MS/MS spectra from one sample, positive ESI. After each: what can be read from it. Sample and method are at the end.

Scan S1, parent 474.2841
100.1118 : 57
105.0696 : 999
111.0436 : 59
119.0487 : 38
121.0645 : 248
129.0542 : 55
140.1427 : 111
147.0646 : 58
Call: Tentative composition C28H36N5O2+. This scan alone may not settle the call. Retention 455 s.

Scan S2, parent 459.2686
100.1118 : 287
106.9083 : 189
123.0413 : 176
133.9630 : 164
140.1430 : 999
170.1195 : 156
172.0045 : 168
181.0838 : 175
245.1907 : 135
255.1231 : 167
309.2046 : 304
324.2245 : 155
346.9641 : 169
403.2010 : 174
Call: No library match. No confident formula. Small ions: 140.1430 C9H18N+, 100.1118 C6H14N+. Retention 460 s.

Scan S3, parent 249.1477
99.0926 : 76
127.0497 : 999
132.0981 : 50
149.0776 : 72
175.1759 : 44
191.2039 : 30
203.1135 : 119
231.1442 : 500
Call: The ion is C15H21O3+. This scan alone may not settle the call. Some main peaks are unassigned, so the spectrum may be mixed. Retention 462 s.

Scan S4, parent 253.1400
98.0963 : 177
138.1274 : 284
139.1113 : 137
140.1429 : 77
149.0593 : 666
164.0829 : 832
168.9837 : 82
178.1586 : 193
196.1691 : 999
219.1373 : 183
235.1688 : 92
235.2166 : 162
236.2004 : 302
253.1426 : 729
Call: Tentative composition C12H22NaO4+. This spectrum alone may not be enough to confirm it. Retention 464 s.

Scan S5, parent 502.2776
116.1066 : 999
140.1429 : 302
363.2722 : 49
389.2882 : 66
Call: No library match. Tentative formulas, best first: C26H41NNaO7+ (score 0.09, explains 100%). Small ions: 140.1429 C9H18N+, 116.1066 C6H14NO+. Retention 469 s.

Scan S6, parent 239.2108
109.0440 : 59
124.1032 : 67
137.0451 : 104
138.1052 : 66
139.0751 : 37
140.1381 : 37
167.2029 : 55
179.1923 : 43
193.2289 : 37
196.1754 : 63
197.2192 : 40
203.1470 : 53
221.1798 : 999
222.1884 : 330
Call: The ion is C14H27N2O+. This scan alone may not settle the call. Some main peaks are unassigned, so the spectrum may be mixed. Retention 473 s.

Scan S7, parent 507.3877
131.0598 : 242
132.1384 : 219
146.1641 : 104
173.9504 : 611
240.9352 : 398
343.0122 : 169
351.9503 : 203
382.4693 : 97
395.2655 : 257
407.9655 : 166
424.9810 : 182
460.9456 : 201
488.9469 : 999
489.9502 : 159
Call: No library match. No confident formula. Small ions: 146.1641 C7H20N3+, 132.1384 C7H18NO+, 131.0598 C8H7N2+. Retention 535 s.

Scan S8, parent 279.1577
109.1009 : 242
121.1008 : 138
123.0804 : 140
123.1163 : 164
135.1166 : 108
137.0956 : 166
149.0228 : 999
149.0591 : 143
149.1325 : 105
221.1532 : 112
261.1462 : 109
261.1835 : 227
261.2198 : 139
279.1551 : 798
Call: Likely formula C16H22O4 ([M+H]+, ion C16H23O4+). Likely class: Benzene and substituted derivatives. Retention 537 s.
Ranked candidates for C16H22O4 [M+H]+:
  Dibutyl phthalate, CCCCOC(=O)c1ccccc1C(=O)OCCCC, p=0.14
  MEHP, CCCCC(CC)COC(=O)c1ccccc1C(=O)O, p=0.05
  Octyl hydrogen phthalate, CCCCCCCCOC(=O)c1ccccc1C(=O)O, p=0.04
  not listed, p=0.77

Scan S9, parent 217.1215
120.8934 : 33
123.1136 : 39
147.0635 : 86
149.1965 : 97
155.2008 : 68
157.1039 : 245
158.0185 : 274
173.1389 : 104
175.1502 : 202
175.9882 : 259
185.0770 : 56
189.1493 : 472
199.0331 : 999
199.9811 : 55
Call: The ion is C14H17O2+. This scan alone may not settle the call. Some main peaks are unassigned, so the spectrum may be mixed. Retention 543 s.

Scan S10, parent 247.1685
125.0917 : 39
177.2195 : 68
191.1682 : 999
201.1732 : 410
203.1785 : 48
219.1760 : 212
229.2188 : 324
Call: The ion is C16H23O2+. This scan alone may not settle the call. Some main peaks are unassigned, so the spectrum may be mixed. Retention 567 s.

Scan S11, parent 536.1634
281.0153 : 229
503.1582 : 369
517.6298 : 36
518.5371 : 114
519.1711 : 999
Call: Reads as siloxane background ion. This scan alone may not settle the call. Retention 574 s.

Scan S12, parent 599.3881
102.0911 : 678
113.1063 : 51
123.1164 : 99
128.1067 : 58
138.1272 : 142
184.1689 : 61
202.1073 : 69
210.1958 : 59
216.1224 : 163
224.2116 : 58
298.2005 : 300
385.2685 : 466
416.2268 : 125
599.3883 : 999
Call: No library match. Tentative formulas, best first: C31H55N2O9+ (score 0.31, explains 92%). Small ions: 138.1272 C9H16N+, 128.1067 C7H14NO+, 123.1164 C9H15+, 113.1063 C6H13N2+, 102.0911 C5H12NO+. Retention 579 s.

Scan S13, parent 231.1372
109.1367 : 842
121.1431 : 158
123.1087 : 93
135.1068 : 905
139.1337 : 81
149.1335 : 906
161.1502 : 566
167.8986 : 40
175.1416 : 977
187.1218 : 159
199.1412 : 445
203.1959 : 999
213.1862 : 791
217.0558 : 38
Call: The ion is C15H19O2+. This scan alone may not settle the call. Some main peaks are unassigned, so the spectrum may be mixed. Retention 596 s.

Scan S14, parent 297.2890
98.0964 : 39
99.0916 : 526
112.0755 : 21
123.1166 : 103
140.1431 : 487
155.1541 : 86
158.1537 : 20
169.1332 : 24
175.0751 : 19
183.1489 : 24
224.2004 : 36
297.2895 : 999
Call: Main product ions: 224.2004 C14H26NO+, 155.1541 C9H19N2+, 140.1431 C9H18N+, 123.1166 C9H15+, 99.0916 C5H11N2+, 98.0964 C6H12N+. Likely formula C18H36N2O ([M+H]+, ion C18H37N2O+). Retention 599 s.
Ranked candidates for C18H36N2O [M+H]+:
  N-(2,2,6,6-tetramethylpiperidin-4-yl)nonanamide, CCCCCCCCC(=O)NC1CC(C)(C)NC(C)(C)C1, p=0.16
  CC1(C)CC(OC2CC(C)(C)NC(C)(C)C2)CC(C)(C)N1, p=0.14
  CC1(C)CCCC(C)(C)N1N1C(C)(C)CC(O)CC1(C)C, p=0.10
  not listed, p=0.60

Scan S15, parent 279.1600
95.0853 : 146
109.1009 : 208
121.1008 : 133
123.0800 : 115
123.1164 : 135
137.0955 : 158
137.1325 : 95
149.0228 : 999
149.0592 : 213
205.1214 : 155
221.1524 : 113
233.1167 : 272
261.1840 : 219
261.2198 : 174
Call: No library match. No confident formula. Small ions: 137.1325 C10H17+, 123.1164 C9H15+, 121.1008 C9H13+, 109.1009 C8H13+, 95.0853 C7H11+. Retention 602 s.

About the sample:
Sample origin: Homo sapiens
MS platform: LTQ Orbitrap Velos
Study design: Primary human airway epithelial cells were infected with icMERS-CoV or mock-infected and collected over a time course (0 to 48 h) for lipidomics. The design allows comparison of infected versus mock cells at matched time points.
Treatment: mock infection
Material: primary human airway epithelial cells
Time: 12 h
Method: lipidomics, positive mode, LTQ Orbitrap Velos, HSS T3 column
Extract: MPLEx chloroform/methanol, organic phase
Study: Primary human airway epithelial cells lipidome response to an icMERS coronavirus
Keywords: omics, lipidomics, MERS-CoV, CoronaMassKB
